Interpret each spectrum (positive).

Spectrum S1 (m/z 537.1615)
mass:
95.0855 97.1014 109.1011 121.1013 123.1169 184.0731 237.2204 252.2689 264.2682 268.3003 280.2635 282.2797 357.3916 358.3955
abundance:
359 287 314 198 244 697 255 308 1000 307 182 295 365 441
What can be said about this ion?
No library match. No confident formula. Fragments with one fitting formula: 123.1169 C9H15+, 121.1013 C9H13+, 109.1011 C8H13+, 97.1014 C7H13+, 95.0855 C7H11+. tR 52.4 min.

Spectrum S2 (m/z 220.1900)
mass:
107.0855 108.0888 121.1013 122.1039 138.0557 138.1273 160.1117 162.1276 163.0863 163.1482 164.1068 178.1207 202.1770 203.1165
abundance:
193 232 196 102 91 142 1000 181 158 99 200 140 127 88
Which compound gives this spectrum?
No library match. No confident formula. tR 52.4 min.

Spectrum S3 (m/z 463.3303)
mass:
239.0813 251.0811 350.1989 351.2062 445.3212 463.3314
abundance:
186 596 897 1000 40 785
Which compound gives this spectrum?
[M+H]+ of C30H42N2O2; a weak lead is 1,4-bis(octylamino)anthracene-9,10-dione, CCCCCCCCNc1ccc(NCCCCCCCC)c2c1C(=O)c1ccccc1C2=O or something close to it. tR 52.5 min.
Peak formulas, by exact mass: m/z 239.0813 C14H11N2O2+; m/z 251.0811 C15H11N2O2+; m/z 350.1989 C22H26N2O2+•; m/z 351.2062 C22H27N2O2+; m/z 445.3212 C30H41N2O+ loss of H2O; m/z 463.3314 C30H43N2O2+ precursor
Ranked candidates for C30H42N2O2 [M+H]+: 1,4-bis(octylamino)anthracene-9,10-dione, CCCCCCCCNc1ccc(NCCCCCCCC)c2c1C(=O)c1ccccc1C2=O: 0.26; 1,4-bis(2-ethylhexylamino)anthracene-9,10-dione, CCCCC(CC)CNc1ccc(NCC(CC)CCCC)c2c1C(=O)c1ccccc1C2=O: 0.26; other: 0.48

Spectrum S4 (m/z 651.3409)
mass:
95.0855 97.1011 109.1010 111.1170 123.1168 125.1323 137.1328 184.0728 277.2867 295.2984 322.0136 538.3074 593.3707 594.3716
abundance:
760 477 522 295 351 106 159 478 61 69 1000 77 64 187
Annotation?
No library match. No confident formula. Fragments with one fitting formula: 137.1328 C10H17+, 125.1323 C9H17+, 123.1168 C9H15+, 111.1170 C8H15+, 109.1010 C8H13+, 97.1011 C7H13+, 95.0855 C7H11+. tR 52.6 min.

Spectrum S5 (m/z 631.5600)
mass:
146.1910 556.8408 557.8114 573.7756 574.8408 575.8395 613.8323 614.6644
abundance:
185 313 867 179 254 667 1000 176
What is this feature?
Reads as inorganic or metal-containing ion. tR 52.8 min.

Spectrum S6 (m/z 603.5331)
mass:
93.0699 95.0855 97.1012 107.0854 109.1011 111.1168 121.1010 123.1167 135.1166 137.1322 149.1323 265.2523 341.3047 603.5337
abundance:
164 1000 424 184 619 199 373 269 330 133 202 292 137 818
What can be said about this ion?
C39H71O4+; most likely C39H72O5 as [M+H-H2O]+. No structure assigned. Class: Glycerolipids. tR 53.0 min.
Peak formulas, by exact mass: m/z 93.0699 C7H9+; m/z 95.0855 C7H11+; m/z 97.1012 C7H13+; m/z 107.0854 C8H11+; m/z 109.1011 C8H13+; m/z 111.1168 C8H15+; m/z 121.1010 C9H13+; m/z 123.1167 C9H15+; m/z 135.1166 C10H15+; m/z 137.1322 C10H17+; m/z 149.1323 C11H17+; m/z 265.2523 C18H33O+; m/z 341.3047 C21H41O3+; m/z 603.5337 C39H71O4+ precursor

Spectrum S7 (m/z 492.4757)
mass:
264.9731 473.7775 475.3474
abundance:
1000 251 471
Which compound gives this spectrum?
Composition C32H62NO2+; not identified further. A better scan would help confirm this. Much of the strong signal is not assigned to this ion. tR 53.2 min.

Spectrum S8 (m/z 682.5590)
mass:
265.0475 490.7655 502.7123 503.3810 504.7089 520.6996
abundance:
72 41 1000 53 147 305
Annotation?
Reads as inorganic or metal-containing ion. tR 53.3 min.

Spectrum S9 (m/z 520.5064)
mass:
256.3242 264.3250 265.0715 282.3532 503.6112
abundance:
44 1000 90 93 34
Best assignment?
Composition C34H66NO2+; not identified further. A better scan would help confirm this. Much of the strong signal is not assigned to this ion. tR 53.4 min.

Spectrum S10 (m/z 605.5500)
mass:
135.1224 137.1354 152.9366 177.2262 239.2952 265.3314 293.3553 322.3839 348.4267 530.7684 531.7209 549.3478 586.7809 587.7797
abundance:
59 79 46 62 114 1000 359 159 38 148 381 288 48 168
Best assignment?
Composition C39H73O4+; not identified further. A better scan would help confirm this. tR 53.4 min.

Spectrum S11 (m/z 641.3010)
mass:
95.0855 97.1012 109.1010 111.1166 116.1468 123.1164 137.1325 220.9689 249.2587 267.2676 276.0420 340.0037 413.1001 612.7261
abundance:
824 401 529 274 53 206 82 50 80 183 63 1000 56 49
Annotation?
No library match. No confident formula. Fragments with one fitting formula: 137.1325 C10H17+, 123.1164 C9H15+, 111.1166 C8H15+, 109.1010 C8H13+, 97.1012 C7H13+, 95.0855 C7H11+. tR 53.8 min.

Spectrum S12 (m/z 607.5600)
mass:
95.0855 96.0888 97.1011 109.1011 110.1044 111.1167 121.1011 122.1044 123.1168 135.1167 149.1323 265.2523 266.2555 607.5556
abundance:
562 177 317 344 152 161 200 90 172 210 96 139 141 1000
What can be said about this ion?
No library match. No confident formula. Fragments with one fitting formula: 149.1323 C11H17+, 135.1167 C10H15+, 123.1168 C9H15+, 121.1011 C9H13+, 111.1167 C8H15+, 109.1011 C8H13+, 97.1011 C7H13+, 95.0855 C7H11+. tR 53.8 min.

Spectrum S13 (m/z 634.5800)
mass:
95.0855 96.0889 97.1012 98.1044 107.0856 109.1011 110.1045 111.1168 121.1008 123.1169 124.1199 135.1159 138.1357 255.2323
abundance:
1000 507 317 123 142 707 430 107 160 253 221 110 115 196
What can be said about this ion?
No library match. No confident formula. Fragments with one fitting formula: 123.1169 C9H15+, 121.1008 C9H13+, 111.1168 C8H15+, 109.1011 C8H13+, 107.0856 C8H11+, 97.1012 C7H13+, 95.0855 C7H11+. tR 54.6 min.

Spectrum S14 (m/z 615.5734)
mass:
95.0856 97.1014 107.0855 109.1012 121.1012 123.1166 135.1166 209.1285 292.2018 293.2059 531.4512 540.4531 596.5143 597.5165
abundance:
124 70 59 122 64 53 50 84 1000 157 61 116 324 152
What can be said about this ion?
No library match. No confident formula. Fragments with one fitting formula: 123.1166 C9H15+, 121.1012 C9H13+, 109.1012 C8H13+, 107.0855 C8H11+, 97.1014 C7H13+, 95.0856 C7H11+. tR 54.6 min.

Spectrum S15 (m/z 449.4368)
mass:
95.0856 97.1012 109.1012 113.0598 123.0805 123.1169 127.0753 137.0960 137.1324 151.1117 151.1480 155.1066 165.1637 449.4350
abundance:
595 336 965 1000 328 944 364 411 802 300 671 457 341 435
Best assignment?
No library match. Candidate ion formulas, none certain: C30H57O2+ (100% of fragment height). Under C30H57O2+: peaks explained: 165.1637 C12H21+, 155.1066 C9H15O2+, 151.1480 C11H19+, 151.1117 C10H15O+, 137.1324 C10H17+, 137.0960 C9H13O+, 127.0753 C7H11O2+, 123.1169 C9H15+, 123.0805 C8H11O+, 113.0598 C6H9O2+, 109.1012 C8H13+, 97.1012 C7H13+, 95.0856 C7H11+. tR 54.6 min.

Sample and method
Species: Homo sapiens
Acquired on: LTQ Orbitrap Velos
Preparation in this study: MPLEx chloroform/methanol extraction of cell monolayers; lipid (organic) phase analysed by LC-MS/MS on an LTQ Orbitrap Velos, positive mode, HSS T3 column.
Run details: method: lipidomics LC-MS/MS positive mode, HSS T3 column, LTQ Orbitrap Velos; treatment: mock infection; time: 0 h; material: primary human airway epithelial cells
Study: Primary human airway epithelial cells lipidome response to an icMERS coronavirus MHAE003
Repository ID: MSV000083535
